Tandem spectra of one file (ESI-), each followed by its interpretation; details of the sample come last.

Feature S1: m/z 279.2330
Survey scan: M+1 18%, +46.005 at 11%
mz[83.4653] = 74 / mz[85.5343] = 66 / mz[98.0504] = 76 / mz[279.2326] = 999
Best ion formula, uncertain: C18H31O2-. This scan alone may not settle the call. RT 4.0 min. CE 30.

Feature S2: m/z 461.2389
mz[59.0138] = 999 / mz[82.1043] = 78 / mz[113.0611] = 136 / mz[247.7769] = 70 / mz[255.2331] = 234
Ion formula C22H37O10-; adduct and structure open. This scan alone may not settle the call. (p = 0.94) The spectrum may be mixed. RT 4.0 min. CE 30.
Peaks: 59.0138 C2H3O2-; 113.0611 C6H9O2-; 255.2331 C16H31O2-

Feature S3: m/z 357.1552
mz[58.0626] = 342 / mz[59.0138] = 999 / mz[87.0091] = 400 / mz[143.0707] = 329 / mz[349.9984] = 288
Best ion formula, uncertain: C17H25O8-. (p = 0.88) The spectrum may be mixed. RT 4.0 min. CE 30.
Peaks: 59.0138 C2H3O2-; 87.0091 C3H3O3-; 143.0707 C7H11O3-

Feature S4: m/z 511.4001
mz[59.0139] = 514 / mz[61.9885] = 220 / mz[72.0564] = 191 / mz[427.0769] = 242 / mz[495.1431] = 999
Best ion formula, uncertain: C30H55O6-. This ion alone may not settle the call. The spectrum may be mixed. RT 4.0 min. CE 30.

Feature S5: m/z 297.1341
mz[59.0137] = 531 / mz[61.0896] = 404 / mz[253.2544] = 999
Best ion formula, uncertain: C15H21O6-. This scan alone may not settle the call. The spectrum may be mixed. RT 4.0 min. CE 30.

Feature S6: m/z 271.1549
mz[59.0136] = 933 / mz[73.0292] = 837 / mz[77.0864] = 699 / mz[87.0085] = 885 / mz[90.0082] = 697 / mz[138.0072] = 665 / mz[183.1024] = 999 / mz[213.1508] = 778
Best ion formula, uncertain: C14H23O5-. (p = 0.62) The spectrum may be mixed. RT 4.0 min. CE 30.
Peaks: 59.0136 C2H3O2-; 73.0292 C3H5O2-; 87.0085 C3H3O3-; 183.1024 C10H15O3- (C4H8O2 lost)

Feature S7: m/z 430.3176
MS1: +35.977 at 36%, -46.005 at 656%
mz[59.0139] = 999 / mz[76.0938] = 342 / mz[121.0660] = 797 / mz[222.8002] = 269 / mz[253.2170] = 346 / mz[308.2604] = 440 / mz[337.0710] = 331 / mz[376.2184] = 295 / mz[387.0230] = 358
Best ion formula, uncertain: C23H44NO6-. This ion alone may not settle the call. (p = 0.85). RT 4.0 min. CE 30.
Peaks: 59.0139 C2H3O2-; 121.0660 C8H9O-; 253.2170 C16H29O2-; 308.2604 C19H34NO2-

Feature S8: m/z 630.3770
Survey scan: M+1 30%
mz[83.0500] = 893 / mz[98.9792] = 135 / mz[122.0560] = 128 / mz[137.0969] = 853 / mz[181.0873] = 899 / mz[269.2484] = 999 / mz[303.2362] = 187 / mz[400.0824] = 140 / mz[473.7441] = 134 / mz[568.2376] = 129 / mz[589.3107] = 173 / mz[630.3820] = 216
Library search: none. No confident formula. RT 4.0 min. CE 30.

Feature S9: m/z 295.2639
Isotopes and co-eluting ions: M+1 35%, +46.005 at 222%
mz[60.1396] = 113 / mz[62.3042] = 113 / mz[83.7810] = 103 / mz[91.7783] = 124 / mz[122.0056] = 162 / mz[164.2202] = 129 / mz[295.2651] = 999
Best ion formula, uncertain: C19H35O2-. This scan alone may not settle the call. RT 4.0 min. CE 30.

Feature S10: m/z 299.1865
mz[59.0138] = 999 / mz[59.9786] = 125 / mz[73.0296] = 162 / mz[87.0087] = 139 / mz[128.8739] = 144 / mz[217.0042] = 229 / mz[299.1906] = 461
Ion formula C16H27O5-; adduct and structure open. This scan alone may not settle the call. (p = 0.90) The spectrum may be mixed. RT 4.0 min. CE 30.
Peaks: 59.0138 C2H3O2-; 73.0296 C3H5O2-; 87.0087 C3H3O3-

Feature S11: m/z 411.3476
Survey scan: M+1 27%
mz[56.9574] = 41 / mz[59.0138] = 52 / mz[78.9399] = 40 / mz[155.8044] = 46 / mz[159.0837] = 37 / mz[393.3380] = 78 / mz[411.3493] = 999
Ion formula C25H47O4-; adduct and structure open. RT 4.0 min. CE 30.

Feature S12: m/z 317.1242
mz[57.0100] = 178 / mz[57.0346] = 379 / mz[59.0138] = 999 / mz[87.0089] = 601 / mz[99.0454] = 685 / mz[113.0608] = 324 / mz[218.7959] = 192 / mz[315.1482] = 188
Best ion formula, uncertain: C14H21O8-. (p = 0.57) The spectrum may be mixed. RT 4.0 min. CE 30.
Peaks: 57.0346 C3H5O-; 59.0138 C2H3O2-; 87.0089 C3H3O3-; 99.0454 C5H7O2-; 113.0608 C6H9O2-

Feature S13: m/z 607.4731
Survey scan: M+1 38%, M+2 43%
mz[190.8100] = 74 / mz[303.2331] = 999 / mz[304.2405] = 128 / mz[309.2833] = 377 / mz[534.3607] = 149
Best ion formula, uncertain: C40H63O4-. (p = 0.54). RT 4.0 min. CE 30.
Peaks: 303.2331 C20H31O2-; 304.2405 C20H32O2-•

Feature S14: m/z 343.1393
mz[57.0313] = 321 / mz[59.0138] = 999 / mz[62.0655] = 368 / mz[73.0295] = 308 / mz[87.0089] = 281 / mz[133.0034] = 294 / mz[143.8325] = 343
Best ion formula, uncertain: C16H23O8-. (p = 0.75) The spectrum may be mixed. RT 4.0 min. CE 30.
Peaks: 59.0138 C2H3O2-; 73.0295 C3H5O2-; 87.0089 C3H3O3-

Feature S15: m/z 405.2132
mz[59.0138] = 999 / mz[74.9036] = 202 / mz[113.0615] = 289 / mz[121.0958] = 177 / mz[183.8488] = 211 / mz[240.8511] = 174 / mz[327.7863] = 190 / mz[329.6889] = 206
Best ion formula, uncertain: C19H33O9-. This scan alone may not settle the call. (p = 0.71) The spectrum may be mixed. RT 4.0 min. CE 30.
Peaks: 59.0138 C2H3O2-; 113.0615 C6H9O2-

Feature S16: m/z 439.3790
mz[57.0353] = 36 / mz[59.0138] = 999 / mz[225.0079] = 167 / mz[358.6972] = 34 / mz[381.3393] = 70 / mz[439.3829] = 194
Best ion formula, uncertain: C27H51O4-. This scan alone may not settle the call. (p = 0.88) The spectrum may be mixed. RT 4.0 min. CE 30.
Peaks: 59.0138 C2H3O2-; 439.3829 C27H51O4- precursor

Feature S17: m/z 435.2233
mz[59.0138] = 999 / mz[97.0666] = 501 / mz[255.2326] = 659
Best ion formula, uncertain: C20H35O10-. (p = 0.54) The spectrum may be mixed. RT 4.0 min. CE 30.
Peaks: 59.0138 C2H3O2-; 97.0666 C6H9O-; 255.2326 C16H31O2-

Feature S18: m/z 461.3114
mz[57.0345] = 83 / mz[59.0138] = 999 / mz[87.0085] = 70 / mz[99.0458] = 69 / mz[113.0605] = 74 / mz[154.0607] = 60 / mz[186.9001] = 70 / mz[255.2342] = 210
Best ion formula, uncertain: C24H45O8-. This scan alone may not settle the call. (p = 0.85) The spectrum may be mixed. RT 4.0 min. CE 30.
Peaks: 57.0345 C3H5O-; 59.0138 C2H3O2-; 87.0085 C3H3O3-; 99.0458 C5H7O2-; 113.0605 C6H9O2-

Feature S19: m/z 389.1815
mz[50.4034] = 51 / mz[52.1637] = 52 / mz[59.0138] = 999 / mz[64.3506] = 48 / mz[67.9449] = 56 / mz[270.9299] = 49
Best ion formula, uncertain: C18H29O9-. (p = 0.90) The spectrum may be mixed. RT 4.0 min. CE 30.
Peaks: 59.0138 C2H3O2-

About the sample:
Sample origin: Caenorhabditis elegans
Mass spectrometer: Thermo Orbitrap ID-X Tribrid
Medium: NGM plates with OP50, 51 mM NaCl
Time: day 1 adult
Material: whole worms (day 1 adults)
Method: negative mode lipidomics, C18
Genotype: wild type
This injection: sample source: C.Elegans tissue
Data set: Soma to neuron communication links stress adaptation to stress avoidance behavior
